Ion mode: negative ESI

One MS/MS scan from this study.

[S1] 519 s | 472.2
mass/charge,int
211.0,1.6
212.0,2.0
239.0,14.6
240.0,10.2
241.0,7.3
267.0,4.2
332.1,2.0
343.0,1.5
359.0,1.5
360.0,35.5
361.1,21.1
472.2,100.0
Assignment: Tentatively raloxifene, O=C(c1ccc(OCCN2CCCCC2)cc1)c1c(-c2ccc(O)cc2)sc2cc(O)ccc12 (C28H27NO4S, [M-H]-). Likely class: Organooxygen compounds. Confidence 0.58.
Candidates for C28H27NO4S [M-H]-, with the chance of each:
  58% raloxifene, O=C(c1ccc(OCCN2CCCCC2)cc1)c1c(-c2ccc(O)cc2)sc2cc(O)ccc12
  6% O=C(c1ccc(OCCN2CCCCC2)cc1)c1c(O)ccc2cc(-c3ccc(O)cc3)sc12
  4% CC1(Oc2ccc(C(=O)c3c(-c4ccc(O)cc4)sc4cc(O)ccc34)cc2)CCCCCN1
  3% CC(Oc1ccc(C(=O)c2c(-c3ccc(O)cc3)sc3cc(O)ccc23)cc1)C1CCNCC1
  3% CC(Oc1ccc(C(=O)c2c(-c3ccc(O)cc3)sc3cc(O)ccc23)cc1)C1CCCNC1
  26% not listed
